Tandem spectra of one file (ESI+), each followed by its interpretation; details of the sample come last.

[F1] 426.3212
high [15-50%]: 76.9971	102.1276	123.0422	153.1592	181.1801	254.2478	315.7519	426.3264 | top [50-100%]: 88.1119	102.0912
Ion formula probably C24H44NO5+. Confidence 0.66. The spectrum may be mixed. It comes off at 1.5 min. Energy setting: 30.
Assigned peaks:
88.1119 C5H14N+
102.0912 C5H12NO+
102.1276 C6H16N+
254.2478 C16H32NO+
Structure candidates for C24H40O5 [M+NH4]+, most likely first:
Muricholic acid, CC(CCC(=O)O)C1CCC2C3C(O)C(O)C4CC(O)CCC4(C)C3CCC12C 10%
something else 90%

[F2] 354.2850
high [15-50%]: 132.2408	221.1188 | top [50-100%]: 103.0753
Likely formula C17H36O6 ([M+NH4]+, ion C17H40NO6+). A better scan would help confirm this. Confidence 0.88. The spectrum may be mixed. It comes off at 1.6 min. Energy setting: 30.
Assigned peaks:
103.0753 C5H11O2+
Structure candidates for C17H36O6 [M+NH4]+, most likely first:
CCCCOCCOCCOCOCCOCCOCCCC 38%
something else 62%

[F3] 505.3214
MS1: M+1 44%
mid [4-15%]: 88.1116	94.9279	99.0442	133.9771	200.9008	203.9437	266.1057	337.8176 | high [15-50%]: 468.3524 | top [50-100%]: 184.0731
Low-mass fragments fit 99.0442 C5H7O2+, 88.1116 C5H14N+. It comes off at 1.9 min. Energy setting: 30.

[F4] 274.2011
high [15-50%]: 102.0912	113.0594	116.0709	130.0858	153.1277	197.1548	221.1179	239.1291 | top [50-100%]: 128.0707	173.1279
Ion formula probably C14H28NO4+. A better scan would help confirm this. Confidence 0.75. The spectrum may be mixed. It comes off at 0.9 min. Energy setting: 30.
Assigned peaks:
102.0912 C5H12NO+
113.0594 C6H9O2+
116.0709 C5H10NO2+
128.0707 C6H10NO2+
130.0858 C6H12NO2+
153.1277 C10H17O+

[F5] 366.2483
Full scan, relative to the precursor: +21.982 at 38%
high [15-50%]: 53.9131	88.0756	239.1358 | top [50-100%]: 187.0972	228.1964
Ion formula probably C17H36NO7+. A better scan would help confirm this. It comes off at 1.1 min. Energy setting: 30.

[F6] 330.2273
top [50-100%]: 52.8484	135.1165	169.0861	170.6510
Composition C17H32NO5+; not identified further. A better scan would help confirm this. Confidence 0.94. The spectrum may be mixed. It comes off at 1.3 min. Energy setting: 30.
Assigned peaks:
135.1165 C10H15+
169.0861 C9H13O3+

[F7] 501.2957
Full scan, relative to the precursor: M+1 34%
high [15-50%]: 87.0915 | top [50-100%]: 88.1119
Ranked ion formulas (unconfirmed): C28H41N2O6+ (92% of fragment height). Under C28H41N2O6+: main product ions: 88.1119 C5H14N+, 87.0915 C4H11N2+. It comes off at 1.1 min. Energy setting: 30.

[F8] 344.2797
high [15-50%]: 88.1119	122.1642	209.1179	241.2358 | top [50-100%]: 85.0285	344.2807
Ion formula probably C19H38NO4+. A better scan would help confirm this. Confidence 0.88. The spectrum may be mixed. It comes off at 1.3 min. Energy setting: 30.
Assigned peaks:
85.0285 C4H5O2+
88.1119 C5H14N+
344.2807 C19H38NO4+ (precursor)

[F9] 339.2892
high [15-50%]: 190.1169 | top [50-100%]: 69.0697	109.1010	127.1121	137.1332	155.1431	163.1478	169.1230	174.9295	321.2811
Ion formula probably C21H39O3+. Confidence 0.88. The spectrum may be mixed. It comes off at 1.8 min. Energy setting: 30.
Assigned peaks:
69.0697 C5H9+
109.1010 C8H13+
127.1121 C8H15O+
137.1332 C10H17+
155.1431 C10H19O+
163.1478 C12H19+
169.1230 C10H17O2+

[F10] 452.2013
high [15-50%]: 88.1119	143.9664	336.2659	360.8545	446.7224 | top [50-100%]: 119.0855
Low-mass fragments fit 119.0855 C9H11+, 88.1119 C5H14N+. The spectrum may be mixed. It comes off at 1.8 min. Energy setting: 30.

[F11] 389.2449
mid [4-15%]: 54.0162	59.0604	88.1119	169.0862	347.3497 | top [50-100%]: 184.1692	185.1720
Low-mass fragments fit 88.1119 C5H14N+, 59.0604 C2H7N2+. It comes off at 1.4 min. Energy setting: 30.

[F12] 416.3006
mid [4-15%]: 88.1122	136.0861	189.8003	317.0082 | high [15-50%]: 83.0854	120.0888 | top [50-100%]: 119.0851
Low-mass fragments fit 119.0851 C9H11+, 88.1122 C5H14N+, 83.0854 C6H11+. The spectrum may be mixed. It comes off at 1.8 min. Energy setting: 30.

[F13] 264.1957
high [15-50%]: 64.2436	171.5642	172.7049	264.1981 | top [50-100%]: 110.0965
Ion formula probably C16H26NO2+. A better scan would help confirm this. It comes off at 1.3 min. Energy setting: 30.

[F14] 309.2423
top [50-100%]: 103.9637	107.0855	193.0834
Composition C19H33O3+; not identified further. A better scan would help confirm this. The spectrum may be mixed. It comes off at 1.0 min. Energy setting: 30.

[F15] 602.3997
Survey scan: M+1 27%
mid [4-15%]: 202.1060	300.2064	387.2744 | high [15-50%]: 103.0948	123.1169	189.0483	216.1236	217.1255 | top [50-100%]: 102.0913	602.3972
Low-mass fragments fit 123.1169 C9H15+, 102.0913 C5H12NO+. It comes off at 0.9 min. Energy setting: 30.

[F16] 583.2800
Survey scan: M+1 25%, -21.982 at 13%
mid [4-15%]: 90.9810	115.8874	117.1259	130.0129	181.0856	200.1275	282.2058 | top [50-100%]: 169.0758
Ranked ion formulas (unconfirmed): C35H39N2O6+ (74% of fragment height); C27H43N4O8S+ (83% of fragment height). The first would be C35H38N2O6 as [M+H]+. Under C35H39N2O6+: fragment formulas: 282.2058 C16H28NO3+, 200.1275 C10H18NO3+, 181.0856 C10H13O3+, 169.0758 C11H9N2+, 130.0129 C4H4NO4+. It comes off at 0.9 min. Energy setting: 30.

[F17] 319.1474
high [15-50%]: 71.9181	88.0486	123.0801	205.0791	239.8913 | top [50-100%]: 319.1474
Composition C17H23N2O2S+; not identified further. A better scan would help confirm this. It comes off at 1.2 min. Energy setting: 30.

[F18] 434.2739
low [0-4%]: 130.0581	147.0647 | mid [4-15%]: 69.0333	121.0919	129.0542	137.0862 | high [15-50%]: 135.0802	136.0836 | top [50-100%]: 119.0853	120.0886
Low-mass fragments fit 135.0802 C9H11O+, 129.0542 C6H9O3+, 119.0853 C9H11+, 69.0333 C4H5O+. It comes off at 1.2 min. Energy setting: 30.

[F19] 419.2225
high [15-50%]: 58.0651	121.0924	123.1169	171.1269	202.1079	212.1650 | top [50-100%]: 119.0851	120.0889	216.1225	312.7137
Low-mass fragments fit 123.1169 C9H15+, 119.0851 C9H11+, 58.0651 C3H8N+. The spectrum may be mixed. It comes off at 1.2 min. Energy setting: 30.

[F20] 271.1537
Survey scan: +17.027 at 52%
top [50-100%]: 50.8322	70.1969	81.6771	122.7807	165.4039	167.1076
Ion formula probably C14H23O5+. Another ion of the same compound would help confirm this. Much of the strong signal is not assigned to this ion. It comes off at 1.1 min. Energy setting: 30.

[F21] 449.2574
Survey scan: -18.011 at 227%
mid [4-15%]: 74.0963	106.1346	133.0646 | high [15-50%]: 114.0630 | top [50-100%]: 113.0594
Low-mass fragments fit 113.0594 C6H9O2+, 74.0963 C4H12N+. It comes off at 1.2 min. Energy setting: 30.

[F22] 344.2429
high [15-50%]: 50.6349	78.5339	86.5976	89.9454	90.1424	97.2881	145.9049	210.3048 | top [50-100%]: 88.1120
Ion formula probably C18H34NO5+. Much of the strong signal is not assigned to this ion. The spectrum may be mixed. It comes off at 1.4 min. Energy setting: 30.

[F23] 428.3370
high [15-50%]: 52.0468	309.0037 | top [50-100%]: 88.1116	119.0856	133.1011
Ion formula probably C24H46NO5+. A better scan would help confirm this. Confidence 0.83. It comes off at 1.3 min. Energy setting: 30.
Assigned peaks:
88.1116 C5H14N+
119.0856 C9H11+
133.1011 C10H13+

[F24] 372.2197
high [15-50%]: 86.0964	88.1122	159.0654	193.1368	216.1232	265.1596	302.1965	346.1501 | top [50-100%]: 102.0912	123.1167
Low-mass fragments fit 123.1167 C9H15+, 102.0912 C5H12NO+, 88.1122 C5H14N+, 86.0964 C5H12N+. Commonly read as 86.0964 (leucine or isoleucine immonium), though other structures fit. Ranked ion formulas (unconfirmed): C19H34NO4S+ (53% of fragment height). The spectrum may be mixed. It comes off at 0.9 min. Energy setting: 30.

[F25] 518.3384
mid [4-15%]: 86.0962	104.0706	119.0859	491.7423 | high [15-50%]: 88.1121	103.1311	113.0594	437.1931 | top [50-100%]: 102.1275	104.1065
Low-mass fragments fit 113.0594 C6H9O2+, 104.1065 C5H14NO+, 104.0706 C4H10NO2+, 102.1275 C6H16N+, 88.1121 C5H14N+, 86.0962 C5H12N+. Commonly read as 104.1065 (choline), though other structures fit. It comes off at 1.1 min. Energy setting: 30.

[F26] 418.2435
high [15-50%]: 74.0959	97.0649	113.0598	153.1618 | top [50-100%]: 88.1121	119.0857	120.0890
Low-mass fragments fit 119.0857 C9H11+, 113.0598 C6H9O2+, 97.0649 C6H9O+, 88.1121 C5H14N+, 74.0959 C4H12N+. The spectrum may be mixed. It comes off at 1.4 min. Energy setting: 30.

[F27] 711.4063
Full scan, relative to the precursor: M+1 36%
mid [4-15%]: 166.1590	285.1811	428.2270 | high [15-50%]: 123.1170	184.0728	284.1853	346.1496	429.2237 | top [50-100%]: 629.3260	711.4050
Low-mass fragments fit 166.1590 C11H20N+, 123.1170 C9H15+. It comes off at 1.7 min. Energy setting: 30.

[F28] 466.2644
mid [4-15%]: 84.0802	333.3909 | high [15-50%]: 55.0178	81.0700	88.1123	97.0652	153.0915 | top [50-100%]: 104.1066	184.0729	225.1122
Low-mass fragments fit 104.1066 C5H14NO+, 88.1123 C5H14N+, 84.0802 C5H10N+, 81.0700 C6H9+, 55.0178 C3H3O+. Commonly read as 104.1066 (choline), though other structures fit. The spectrum may be mixed. It comes off at 1.5 min. Energy setting: 30.

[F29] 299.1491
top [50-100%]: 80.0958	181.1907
Ion formula probably C15H23O6+. Another ion of the same compound would help confirm this. The spectrum may be mixed. It comes off at 1.9 min. Energy setting: 30.

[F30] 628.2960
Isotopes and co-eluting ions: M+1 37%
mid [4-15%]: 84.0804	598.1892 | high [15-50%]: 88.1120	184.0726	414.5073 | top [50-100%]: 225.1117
Low-mass fragments fit 88.1120 C5H14N+, 84.0804 C5H10N+. Ranked ion formulas (unconfirmed): C30H46NO13+ (73% of fragment height). It comes off at 1.5 min. Energy setting: 30.

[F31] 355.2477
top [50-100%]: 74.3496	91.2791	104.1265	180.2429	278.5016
Ion formula probably C20H35O5+. Another ion of the same compound would help confirm this. Much of the strong signal is not assigned to this ion. It comes off at 1.1 min. Energy setting: 30.

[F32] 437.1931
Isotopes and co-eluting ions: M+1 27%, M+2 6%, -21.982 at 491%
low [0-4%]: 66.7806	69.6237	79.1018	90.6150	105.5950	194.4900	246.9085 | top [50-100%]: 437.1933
Ion formula probably C24H30NaO6+. A better scan would help confirm this. It comes off at 1.5 min. Energy setting: 30.

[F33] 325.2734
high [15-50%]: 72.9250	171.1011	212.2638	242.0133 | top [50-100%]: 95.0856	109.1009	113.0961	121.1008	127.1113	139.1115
Composition C20H37O3+; not identified further. A better scan would help confirm this. Confidence 0.95. The spectrum may be mixed. It comes off at 1.3 min. Energy setting: 30.
Assigned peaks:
95.0856 C7H11+
109.1009 C8H13+
113.0961 C7H13O+
121.1008 C9H13+
127.1113 C8H15O+
139.1115 C9H15O+
171.1011 C9H15O3+

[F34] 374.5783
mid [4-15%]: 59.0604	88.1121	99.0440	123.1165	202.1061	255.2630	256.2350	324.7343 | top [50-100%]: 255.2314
Low-mass fragments fit 123.1165 C9H15+, 99.0440 C5H7O2+, 88.1121 C5H14N+, 59.0604 C2H7N2+. The spectrum may be mixed. It comes off at 1.9 min. Energy setting: 30.

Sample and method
Mass spectrometer: Thermo Orbitrap ID-X Tribrid
Run type: pooled QC
Method: positive mode lipidomics, C18
Sample: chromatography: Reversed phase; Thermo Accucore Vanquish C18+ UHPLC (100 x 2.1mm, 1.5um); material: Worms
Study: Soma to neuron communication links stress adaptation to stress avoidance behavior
